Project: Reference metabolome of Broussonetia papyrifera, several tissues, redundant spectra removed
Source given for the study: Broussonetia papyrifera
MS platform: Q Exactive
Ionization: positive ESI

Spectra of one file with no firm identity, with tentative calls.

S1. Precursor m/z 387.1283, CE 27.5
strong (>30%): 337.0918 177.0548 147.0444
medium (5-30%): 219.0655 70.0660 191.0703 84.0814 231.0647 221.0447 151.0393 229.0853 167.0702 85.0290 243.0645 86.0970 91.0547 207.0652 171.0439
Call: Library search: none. No confident formula. Small ions: 91.0547 C7H7+, 86.0970 C5H12N+, 85.0290 C4H5O2+, 84.0814 C5H10N+. Possible markers: 84.0814 (lysine or pipecolate immonium).

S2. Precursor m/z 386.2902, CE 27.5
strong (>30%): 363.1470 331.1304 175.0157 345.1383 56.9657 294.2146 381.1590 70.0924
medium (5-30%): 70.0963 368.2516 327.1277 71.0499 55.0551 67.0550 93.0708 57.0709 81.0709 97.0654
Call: Ion formula probably C21H40NO5+. Much of the strong signal is not assigned to this ion.

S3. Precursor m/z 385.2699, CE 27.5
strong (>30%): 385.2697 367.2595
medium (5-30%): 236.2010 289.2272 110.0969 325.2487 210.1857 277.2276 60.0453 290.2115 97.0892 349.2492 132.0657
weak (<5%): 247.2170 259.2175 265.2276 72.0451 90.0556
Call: C20H37N2O5+; most likely C20H36N2O5 as [M+H]+. No structure assigned. Estimated probability 0.84.
Assigned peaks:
60.0453 = C2H6NO+
72.0451 = C3H6NO+
90.0556 = C3H8NO2+
110.0969 = C7H12N+
132.0657 = C5H10NO3+
210.1857 = C13H24NO+
236.2010 = C15H26NO+
247.2170 = C16H27N2+
259.2175 = C17H27N2+
265.2276 = C16H29N2O+
277.2276 = C17H29N2O+
290.2115 = C18H28NO2+ (loss of C2H9NO3)
325.2487 = C18H33N2O3+ (loss of C2H4O2)
349.2492 = C20H33N2O3+ (loss of 2 H2O)
367.2595 = C20H35N2O4+ (loss of H2O)
385.2697 = C20H37N2O5+ precursor

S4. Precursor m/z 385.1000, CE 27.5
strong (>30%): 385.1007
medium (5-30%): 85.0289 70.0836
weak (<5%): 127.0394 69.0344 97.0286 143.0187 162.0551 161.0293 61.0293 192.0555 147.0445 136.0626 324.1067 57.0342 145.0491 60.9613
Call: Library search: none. No confident formula. Small ions: 136.0626 C5H6N5+, 127.0394 C6H7O3+, 97.0286 C5H5O2+, 85.0289 C4H5O2+. Possible markers: 136.0626 (protonated adenine).

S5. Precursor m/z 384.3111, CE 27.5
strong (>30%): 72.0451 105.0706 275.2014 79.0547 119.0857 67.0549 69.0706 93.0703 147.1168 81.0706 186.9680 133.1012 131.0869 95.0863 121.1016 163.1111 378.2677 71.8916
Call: Ion formula probably C22H42NO4+. Estimated probability 0.79.
Assigned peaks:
67.0549 = C5H7+
69.0706 = C5H9+
79.0547 = C6H7+
81.0706 = C6H9+
93.0703 = C7H9+
95.0863 = C7H11+
105.0706 = C8H9+
119.0857 = C9H11+
121.1016 = C9H13+
131.0869 = C10H11+
133.1012 = C10H13+
147.1168 = C11H15+

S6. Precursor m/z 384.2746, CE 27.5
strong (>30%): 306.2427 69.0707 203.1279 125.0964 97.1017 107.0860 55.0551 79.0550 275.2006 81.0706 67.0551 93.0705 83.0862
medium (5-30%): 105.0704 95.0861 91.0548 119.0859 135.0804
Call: Composition C21H38NO5+; not identified further. Estimated probability 0.99.
Assigned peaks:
55.0551 = C4H7+
67.0551 = C5H7+
69.0707 = C5H9+
79.0550 = C6H7+
81.0706 = C6H9+
83.0862 = C6H11+
91.0548 = C7H7+
93.0705 = C7H9+
95.0861 = C7H11+
97.1017 = C7H13+
105.0704 = C8H9+
107.0860 = C8H11+
119.0859 = C9H11+
125.0964 = C8H13O+
135.0804 = C9H11O+
203.1279 = C10H19O4+
275.2006 = C18H27O2+

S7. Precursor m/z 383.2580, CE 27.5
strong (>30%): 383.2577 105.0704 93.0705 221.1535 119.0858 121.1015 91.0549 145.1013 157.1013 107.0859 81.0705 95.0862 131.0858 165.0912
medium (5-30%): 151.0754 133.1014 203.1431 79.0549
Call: C25H35O3+; most likely C25H34O3 as [M+H]+. No structure assigned. Estimated probability 0.74.
Assigned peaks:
79.0549 = C6H7+
81.0705 = C6H9+
91.0549 = C7H7+
93.0705 = C7H9+
95.0862 = C7H11+
105.0704 = C8H9+
107.0859 = C8H11+
119.0858 = C9H11+
121.1015 = C9H13+
131.0858 = C10H11+
133.1014 = C10H13+
145.1013 = C11H13+
151.0754 = C9H11O2+
157.1013 = C12H13+
165.0912 = C10H13O2+
203.1431 = C14H19O+
221.1535 = C14H21O2+
383.2577 = C25H35O3+ precursor
Structure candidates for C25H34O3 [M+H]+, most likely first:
5,6-epoxy-3-hydroxy-5,6-dihydro-12'-apo-beta-caroten-12'-al, CC(C=O)=CC=CC=C(C)C=CC=C(C)C=CC12OC1(C)CC(O)CC2(C)C (0.25)
CC(C=O)=CC=CC=C(C)C=CC=C(C)C=C=C1C(C)(C)CC(O)CC1(C)O (0.04)
CC(C=CC=C(C)C=CC1=C(C)C(=O)C(O)CC1(C)C)=CC=CC=C(C)CO (in silico) (0.03)
something else (0.68)

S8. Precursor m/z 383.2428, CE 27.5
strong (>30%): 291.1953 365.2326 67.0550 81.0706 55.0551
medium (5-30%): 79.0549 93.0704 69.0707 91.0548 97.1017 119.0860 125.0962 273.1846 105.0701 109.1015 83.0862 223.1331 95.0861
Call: Composition C21H35O6+; not identified further. Estimated probability 1.00.
Assigned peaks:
55.0551 = C4H7+
67.0550 = C5H7+
69.0707 = C5H9+
79.0549 = C6H7+
81.0706 = C6H9+
83.0862 = C6H11+
91.0548 = C7H7+
93.0704 = C7H9+
95.0861 = C7H11+
97.1017 = C7H13+
105.0701 = C8H9+
109.1015 = C8H13+
119.0860 = C9H11+
125.0962 = C8H13O+
223.1331 = C13H19O3+
365.2326 = C21H33O5+ (loss of H2O)
